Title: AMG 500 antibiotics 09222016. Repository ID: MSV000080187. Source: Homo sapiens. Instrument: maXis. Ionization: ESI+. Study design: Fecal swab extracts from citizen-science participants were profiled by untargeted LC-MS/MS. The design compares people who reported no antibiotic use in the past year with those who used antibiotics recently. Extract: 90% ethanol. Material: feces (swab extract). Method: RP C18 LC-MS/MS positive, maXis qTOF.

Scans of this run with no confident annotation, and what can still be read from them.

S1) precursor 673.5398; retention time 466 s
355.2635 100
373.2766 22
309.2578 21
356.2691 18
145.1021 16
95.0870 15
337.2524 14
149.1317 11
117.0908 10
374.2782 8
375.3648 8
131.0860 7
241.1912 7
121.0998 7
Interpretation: Ion C42H73O6+, likely [M+H]+ of C42H72O6; structure open. Likely class: Steroids and steroid derivatives.
Peak formulas, by exact mass: 117.0908 C6H13O2+; 131.0860 C10H11+; 145.1021 C11H13+; 149.1317 C11H17+; 309.2578 C23H33+; 337.2524 C24H33O+; 355.2635 C24H35O2+; 373.2766 C24H37O3+; 375.3648 C26H47O+
Structure candidates for C42H72O6 [M+H]+, most likely first: CCCCCCC(O)CCCCCCCCCCC(=O)OC1CCC2(C)C(CCC3C2CC(=O)C2(C)C(C(C)CCC(=O)O)CCC32)C1 (in silico) (0.06); CCCCCCCCC=CCCCCCCCC(=O)OC1CCC2(C)C(C1)CC(O)C1C2CC(O)C2(C)C(C(C)CCC(=O)O)CCC12 (0.04); CCCCCCC(O)CCCCCCCCCCC(=O)OC1CCC2(C)C(C1)C(=O)CC1C2CCC2(C)C(C(C)CCC(=O)O)CCC12 (in silico) (0.03); CCCCCCC(CCCCCCCCCCC(=O)O)OC(=O)CCC(C)C1CCC2C3CCC4CC(O)CCC4(C)C3CC(=O)C12C (in silico) (0.03); something else (0.84)

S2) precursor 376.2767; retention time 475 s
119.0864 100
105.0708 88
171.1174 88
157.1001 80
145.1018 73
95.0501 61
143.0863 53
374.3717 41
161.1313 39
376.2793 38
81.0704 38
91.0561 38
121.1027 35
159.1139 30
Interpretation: Low-mass fragments fit 171.1174 C13H15+, 145.1018 C11H13+, 143.0863 C11H11+, 119.0864 C9H11+, 105.0708 C8H9+, 95.0501 C6H7O+, 81.0704 C6H9+. No confident formula. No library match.

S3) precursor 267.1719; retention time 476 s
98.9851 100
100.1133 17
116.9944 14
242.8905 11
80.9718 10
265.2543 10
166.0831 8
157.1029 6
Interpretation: Ion C12H28O4P+, likely [M+H]+ of C12H27O4P; structure open. This scan alone may not settle the call.
Peak formulas, by exact mass: 98.9851 H4O4P+
Structure candidates for C12H27O4P [M+H]+, most likely first: Triisobutyl phosphate, CC(C)COP(=O)(OCC(C)C)OCC(C)C (0.16); Tributyl phosphate, CCCCOP(=O)(OCCCC)OCCCC (0.07); something else (0.77)

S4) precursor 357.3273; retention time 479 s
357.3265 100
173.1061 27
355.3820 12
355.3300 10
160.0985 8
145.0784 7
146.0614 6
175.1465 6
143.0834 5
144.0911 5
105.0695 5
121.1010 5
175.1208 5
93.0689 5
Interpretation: Best ion formula, uncertain: C24H41N2+.

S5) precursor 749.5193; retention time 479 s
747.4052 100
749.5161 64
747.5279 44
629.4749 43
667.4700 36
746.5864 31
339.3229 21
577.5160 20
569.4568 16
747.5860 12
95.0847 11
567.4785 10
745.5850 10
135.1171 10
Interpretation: Best ion formula, uncertain: C43H73O10+.

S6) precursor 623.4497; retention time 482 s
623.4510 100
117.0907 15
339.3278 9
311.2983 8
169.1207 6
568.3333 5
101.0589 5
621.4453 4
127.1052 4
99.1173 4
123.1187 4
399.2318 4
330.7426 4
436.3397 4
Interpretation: Low-mass fragments fit 99.1173 C7H15+. No confident formula. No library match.

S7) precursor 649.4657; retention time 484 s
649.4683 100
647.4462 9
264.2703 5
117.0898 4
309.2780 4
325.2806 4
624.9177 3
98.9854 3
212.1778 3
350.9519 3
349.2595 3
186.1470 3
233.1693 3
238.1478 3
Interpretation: No confident formula. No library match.

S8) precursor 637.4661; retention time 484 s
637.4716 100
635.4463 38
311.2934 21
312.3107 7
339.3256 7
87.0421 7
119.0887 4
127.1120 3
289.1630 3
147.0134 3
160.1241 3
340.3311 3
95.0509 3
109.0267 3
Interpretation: No confident formula. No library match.

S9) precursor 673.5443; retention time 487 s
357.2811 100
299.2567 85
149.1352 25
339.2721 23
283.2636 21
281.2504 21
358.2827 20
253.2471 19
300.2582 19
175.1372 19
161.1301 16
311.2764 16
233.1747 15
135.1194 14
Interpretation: Best ion formula, uncertain: C42H73O6+. This scan alone may not settle the call.

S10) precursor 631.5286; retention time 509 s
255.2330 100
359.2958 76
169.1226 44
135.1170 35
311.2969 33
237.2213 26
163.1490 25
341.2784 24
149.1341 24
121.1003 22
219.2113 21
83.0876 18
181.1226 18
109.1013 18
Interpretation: Best ion formula, uncertain: C40H71O5+.
Peak formulas, by exact mass: 109.1013 C8H13+; 135.1170 C10H15+; 163.1490 C12H19+; 169.1226 C10H17O2+; 181.1226 C11H17O2+; 219.2113 C16H27+; 237.2213 C16H29O+; 255.2330 C16H31O2+; 311.2969 C20H39O2+; 359.2958 C24H39O2+

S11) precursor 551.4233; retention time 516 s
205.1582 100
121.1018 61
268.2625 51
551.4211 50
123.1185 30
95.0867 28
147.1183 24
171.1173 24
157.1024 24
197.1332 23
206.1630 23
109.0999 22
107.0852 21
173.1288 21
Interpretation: Best ion formula, uncertain: C40H55O+.

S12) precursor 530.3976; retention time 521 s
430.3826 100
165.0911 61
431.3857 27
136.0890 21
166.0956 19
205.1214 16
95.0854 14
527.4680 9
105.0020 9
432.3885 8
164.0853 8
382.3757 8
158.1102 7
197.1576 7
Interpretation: Low-mass fragments fit 95.0854 C7H11+. No confident formula. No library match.

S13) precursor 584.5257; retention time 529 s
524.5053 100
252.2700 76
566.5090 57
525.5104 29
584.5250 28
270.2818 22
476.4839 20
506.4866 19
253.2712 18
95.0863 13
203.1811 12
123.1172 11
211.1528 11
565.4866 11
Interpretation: Best ion formula, uncertain: C35H70NO5+.
Peak formulas, by exact mass: 95.0863 C7H11+; 123.1172 C9H15+; 203.1811 C15H23+; 252.2700 C17H34N+; 476.4839 C32H62NO+; 524.5053 C33H66NO3+; 584.5250 C35H70NO5+ precursor

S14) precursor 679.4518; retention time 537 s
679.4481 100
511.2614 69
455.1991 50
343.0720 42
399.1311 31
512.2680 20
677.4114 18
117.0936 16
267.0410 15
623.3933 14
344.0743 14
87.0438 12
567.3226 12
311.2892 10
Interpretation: Mass differences fit C4H8 to 623.3933. Low-mass fragments fit 87.0438 C4H7O2+. No confident formula. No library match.

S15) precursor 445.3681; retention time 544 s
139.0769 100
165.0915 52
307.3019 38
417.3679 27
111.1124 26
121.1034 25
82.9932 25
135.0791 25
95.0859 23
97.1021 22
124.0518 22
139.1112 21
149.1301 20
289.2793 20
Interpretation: Best ion formula, uncertain: C29H49O3+. Some main peaks are unassigned, so the spectrum may be mixed.

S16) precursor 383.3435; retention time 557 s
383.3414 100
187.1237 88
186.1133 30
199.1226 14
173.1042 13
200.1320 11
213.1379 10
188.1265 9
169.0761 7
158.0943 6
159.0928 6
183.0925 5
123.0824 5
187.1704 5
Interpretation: Best ion formula, uncertain: C26H43N2+. This scan alone may not settle the call.
Peak formulas, by exact mass: 159.0928 C10H11N2+; 187.1237 C12H15N2+; 199.1226 C13H15N2+; 200.1320 C13H16N2+•; 213.1379 C14H17N2+; 383.3414 C26H43N2+ precursor
